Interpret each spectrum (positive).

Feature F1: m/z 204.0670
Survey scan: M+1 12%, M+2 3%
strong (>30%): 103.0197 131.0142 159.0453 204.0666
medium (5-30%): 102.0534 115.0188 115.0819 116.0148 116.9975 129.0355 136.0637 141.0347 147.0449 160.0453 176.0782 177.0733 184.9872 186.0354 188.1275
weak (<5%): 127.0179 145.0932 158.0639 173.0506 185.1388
Neutral losses: CH3NO to 159.0453. Small ions: 102.0534 C4H8NO2+. Formula: undetermined. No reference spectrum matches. tR 11.2 min. Collision energy 14.

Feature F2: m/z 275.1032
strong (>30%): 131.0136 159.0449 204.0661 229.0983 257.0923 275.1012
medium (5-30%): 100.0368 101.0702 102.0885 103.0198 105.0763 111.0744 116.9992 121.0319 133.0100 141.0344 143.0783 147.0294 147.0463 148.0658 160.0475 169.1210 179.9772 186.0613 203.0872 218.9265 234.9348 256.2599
Neutral losses: H2O to 257.0923, CH2O2 to 229.0983. Small ions: 169.1210 C10H17O2+, 101.0702 C4H9N2O+. Formula: undetermined. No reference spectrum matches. tR 11.2 min. Collision energy 20.

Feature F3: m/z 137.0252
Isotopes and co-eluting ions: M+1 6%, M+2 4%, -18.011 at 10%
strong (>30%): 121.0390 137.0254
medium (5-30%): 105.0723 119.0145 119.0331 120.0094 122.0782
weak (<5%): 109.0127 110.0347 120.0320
Neutral losses: H2O to 119.0145. Formula: undetermined. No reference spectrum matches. tR 11.2 min. Collision energy 8.5.

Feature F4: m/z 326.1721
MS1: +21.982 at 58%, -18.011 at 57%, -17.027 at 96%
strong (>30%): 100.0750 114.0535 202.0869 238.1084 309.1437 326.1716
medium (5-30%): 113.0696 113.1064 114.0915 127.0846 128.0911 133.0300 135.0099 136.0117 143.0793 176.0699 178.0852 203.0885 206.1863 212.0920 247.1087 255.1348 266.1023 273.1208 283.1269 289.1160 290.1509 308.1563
Neutral losses: 2 H2O to 290.1509. Small ions: 114.0535 C5H8NO2+, 113.1064 C6H13N2+, 113.0696 C5H9N2O+, 100.0750 C5H10NO+. Formula: undetermined. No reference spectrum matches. tR 11.3 min. Collision energy 24.

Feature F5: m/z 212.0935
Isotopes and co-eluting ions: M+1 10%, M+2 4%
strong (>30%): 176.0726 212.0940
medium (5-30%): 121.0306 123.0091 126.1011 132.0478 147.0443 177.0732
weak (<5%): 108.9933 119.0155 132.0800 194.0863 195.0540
Neutral losses: 2 H2O to 176.0726, C3H9NO2 to 121.0306. Small ions: 126.1011 C6H12N3+. Ranked ion formulas (unconfirmed): C7H18NO4S+ (score 0.25, explains 33%). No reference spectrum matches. tR 11.3 min. Collision energy 14.5.

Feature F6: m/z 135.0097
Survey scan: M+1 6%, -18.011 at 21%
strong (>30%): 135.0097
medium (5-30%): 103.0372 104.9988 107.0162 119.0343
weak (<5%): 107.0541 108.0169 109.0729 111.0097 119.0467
Neutral losses: CH2O to 104.9988. Formula: undetermined. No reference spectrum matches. tR 11.3 min. Collision energy 8.

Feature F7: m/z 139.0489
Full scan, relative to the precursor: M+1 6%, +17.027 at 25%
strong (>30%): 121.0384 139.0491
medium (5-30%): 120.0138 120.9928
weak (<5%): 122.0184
Ion C6H7N2O2+, likely [M+H]+ of C6H6N2O2; structure open. tR 11.3 min. Collision energy 9.
Structure candidates for C6H6N2O2 [M+H]+, most likely first: Nicoxamat, O=C(NO)c1cccnc1: 35%; Urocanic acid, O=C(O)C=Cc1cnc[nH]1: 8%; O=C(CO)c1cnccn1 (in silico): 3%; not listed: 54%
Annotated peaks: m/z 139.0491 C6H7N2O2+ precursor; m/z 121.0384 C6H5N2O+ (loss of H2O)

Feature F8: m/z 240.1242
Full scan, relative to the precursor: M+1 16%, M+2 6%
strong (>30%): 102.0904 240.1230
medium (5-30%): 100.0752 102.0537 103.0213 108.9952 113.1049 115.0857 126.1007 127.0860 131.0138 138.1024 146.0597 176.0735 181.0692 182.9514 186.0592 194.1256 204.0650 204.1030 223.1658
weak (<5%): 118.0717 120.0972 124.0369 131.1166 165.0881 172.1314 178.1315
Neutral losses: 2 H2O to 204.1030. Small ions: 102.0904 C5H12NO+, 100.0752 C5H10NO+. Formula: undetermined. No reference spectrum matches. tR 11.3 min. Collision energy 17.

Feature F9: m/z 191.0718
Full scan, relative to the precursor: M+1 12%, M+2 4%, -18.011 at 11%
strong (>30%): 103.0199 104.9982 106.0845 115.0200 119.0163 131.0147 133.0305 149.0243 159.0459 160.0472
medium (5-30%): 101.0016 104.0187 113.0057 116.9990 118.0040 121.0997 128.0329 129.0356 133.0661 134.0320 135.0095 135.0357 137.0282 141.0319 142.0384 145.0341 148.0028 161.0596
Neutral losses: CH4O to 159.0459, C3H6 to 149.0243, C4H8 to 135.0095. Formula: undetermined. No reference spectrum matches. tR 11.3 min. Collision energy 13.

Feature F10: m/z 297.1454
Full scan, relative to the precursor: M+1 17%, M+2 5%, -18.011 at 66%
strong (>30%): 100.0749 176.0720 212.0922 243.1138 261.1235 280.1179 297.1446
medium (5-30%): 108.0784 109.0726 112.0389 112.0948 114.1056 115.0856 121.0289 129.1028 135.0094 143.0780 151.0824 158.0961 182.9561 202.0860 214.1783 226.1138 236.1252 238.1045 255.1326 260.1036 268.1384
Neutral losses: NH3 to 280.1179, 2 H2O to 261.1235, 3 H2O to 243.1138. Ranked ion formulas (unconfirmed): C11H25N2O5S+ (score 0.84, explains 54%). If right, neutral C11H24N2O5S, [M+H]+. Assuming C11H25N2O5S+: assigned ions: 280.1179 C11H22NO5S+, 261.1235 C11H21N2O3S+, 243.1138 C11H19N2O2S+, 212.0922 C7H18NO4S+, 176.0720 C7H14NO2S+, 135.0094 C4H7O3S+, 115.0856 C5H11N2O+, 112.0389 C5H6NO2+, 100.0749 C5H10NO+. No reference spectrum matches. tR 11.4 min. Collision energy 21.

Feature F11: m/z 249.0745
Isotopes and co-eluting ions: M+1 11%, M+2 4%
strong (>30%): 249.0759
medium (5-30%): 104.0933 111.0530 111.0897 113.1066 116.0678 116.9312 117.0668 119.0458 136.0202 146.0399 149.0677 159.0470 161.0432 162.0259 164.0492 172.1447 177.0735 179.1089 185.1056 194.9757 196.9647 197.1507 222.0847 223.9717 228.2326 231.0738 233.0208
Small ions: 113.1066 C6H13N2+. Formula: undetermined. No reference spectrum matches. tR 11.4 min. Collision energy 17.

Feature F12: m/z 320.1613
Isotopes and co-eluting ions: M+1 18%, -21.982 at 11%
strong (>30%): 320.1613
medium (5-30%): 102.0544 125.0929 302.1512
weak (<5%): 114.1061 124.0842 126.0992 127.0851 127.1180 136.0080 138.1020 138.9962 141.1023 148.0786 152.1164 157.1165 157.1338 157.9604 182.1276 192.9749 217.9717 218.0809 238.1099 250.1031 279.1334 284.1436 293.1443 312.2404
Neutral losses: H2O to 302.1512. Small ions: 152.1164 C8H14N3+, 127.0851 C6H11N2O+, 102.0544 C4H8NO2+. Formula: undetermined. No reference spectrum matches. tR 11.4 min. Collision energy 23.

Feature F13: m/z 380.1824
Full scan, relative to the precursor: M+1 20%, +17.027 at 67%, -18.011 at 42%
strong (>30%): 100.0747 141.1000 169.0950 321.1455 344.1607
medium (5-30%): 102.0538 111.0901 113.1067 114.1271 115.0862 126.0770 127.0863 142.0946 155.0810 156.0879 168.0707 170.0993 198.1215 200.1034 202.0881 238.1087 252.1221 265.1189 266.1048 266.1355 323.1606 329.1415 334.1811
Neutral losses: 2 H2O to 344.1607. Small ions: 114.1271 C7H16N+, 113.1067 C6H13N2+, 111.0901 C6H11N2+, 102.0538 C4H8NO2+, 100.0747 C5H10NO+. Formula: undetermined. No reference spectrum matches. tR 11.4 min. Collision energy 28.

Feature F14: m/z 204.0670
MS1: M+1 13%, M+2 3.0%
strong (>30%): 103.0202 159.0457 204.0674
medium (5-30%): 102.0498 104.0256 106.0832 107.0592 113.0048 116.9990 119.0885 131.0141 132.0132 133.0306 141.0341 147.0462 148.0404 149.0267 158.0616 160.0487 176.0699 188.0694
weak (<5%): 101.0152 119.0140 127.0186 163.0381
Neutral losses: CH3NO to 159.0457, CH2O2 to 158.0616. Ranked ion formulas (unconfirmed): C8H14NO3S+ (score 0.76, explains 47%). Assuming C8H14NO3S+: peaks explained: 159.0457 C7H11O2S+, 158.0616 C7H12NOS+, 148.0404 C5H10NO2S+, 147.0462 C6H11O2S+, 133.0306 C5H9O2S+, 131.0141 C5H7O2S+, 116.9990 C4H5O2S+, 113.0048 C5H5OS+, 103.0202 C4H7OS+. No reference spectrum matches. tR 11.4 min. Collision energy 14.

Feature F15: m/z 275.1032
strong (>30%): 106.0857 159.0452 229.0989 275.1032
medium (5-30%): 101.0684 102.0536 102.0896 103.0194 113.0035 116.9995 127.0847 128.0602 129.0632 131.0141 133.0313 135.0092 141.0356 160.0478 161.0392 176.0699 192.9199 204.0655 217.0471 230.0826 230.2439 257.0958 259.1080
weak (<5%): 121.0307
Neutral losses: CH3NO to 230.0826, CH2O2 to 229.0989. Small ions: 106.0857 C4H12NO2+, 102.0536 C4H8NO2+. Formula: undetermined. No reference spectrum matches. tR 11.4 min. Collision energy 20.

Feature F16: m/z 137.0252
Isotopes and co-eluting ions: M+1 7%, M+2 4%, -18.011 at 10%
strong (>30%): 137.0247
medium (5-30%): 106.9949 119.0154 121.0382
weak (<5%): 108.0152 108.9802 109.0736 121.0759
Best ion formula, uncertain: C4H9O3S+. A better scan would help confirm this. tR 11.4 min. Collision energy 8.5.

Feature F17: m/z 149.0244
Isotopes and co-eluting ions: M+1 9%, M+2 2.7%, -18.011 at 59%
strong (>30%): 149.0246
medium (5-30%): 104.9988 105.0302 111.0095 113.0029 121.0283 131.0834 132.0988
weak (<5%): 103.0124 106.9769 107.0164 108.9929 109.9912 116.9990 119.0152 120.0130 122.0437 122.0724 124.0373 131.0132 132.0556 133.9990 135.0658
Neutral losses: H2O to 131.0132, CH4O to 116.9990, 2 H2O to 113.0029, C3H6 to 106.9769. Formula: undetermined. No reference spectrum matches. tR 11.4 min. Collision energy 9.

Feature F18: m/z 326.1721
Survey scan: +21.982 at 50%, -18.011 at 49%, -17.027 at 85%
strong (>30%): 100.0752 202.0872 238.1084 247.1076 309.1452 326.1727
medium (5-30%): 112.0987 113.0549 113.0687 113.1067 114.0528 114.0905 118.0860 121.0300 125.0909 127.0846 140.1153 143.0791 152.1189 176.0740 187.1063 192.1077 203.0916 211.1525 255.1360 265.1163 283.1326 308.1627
Neutral losses: NH3 to 309.1452. Small ions: 114.0905 C6H12NO+, 113.1067 C6H13N2+, 100.0752 C5H10NO+. Ranked ion formulas (unconfirmed): C12H28N3O5S+ (score 0.21, explains 48%). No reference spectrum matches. tR 11.4 min. Collision energy 24.

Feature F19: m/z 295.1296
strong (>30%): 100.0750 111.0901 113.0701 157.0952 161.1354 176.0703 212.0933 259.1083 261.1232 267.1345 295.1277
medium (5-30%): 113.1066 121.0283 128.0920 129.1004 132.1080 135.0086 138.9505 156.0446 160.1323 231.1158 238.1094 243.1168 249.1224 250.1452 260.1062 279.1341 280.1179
Neutral losses: CO to 267.1345, 2 H2O to 259.1083. Small ions: 160.1323 C8H18NO2+, 113.1066 C6H13N2+, 113.0701 C5H9N2O+, 111.0901 C6H11N2+, 100.0750 C5H10NO+. Formula: undetermined. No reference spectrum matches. tR 11.4 min. Collision energy 21.

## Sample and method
Species: Homo sapiens
MS platform: Agilent 6550 QTOF
Sample metadata: material: follicular fluid; method: HILIC positive mode; fertility status: Control; sample source: Follicular fluid
Data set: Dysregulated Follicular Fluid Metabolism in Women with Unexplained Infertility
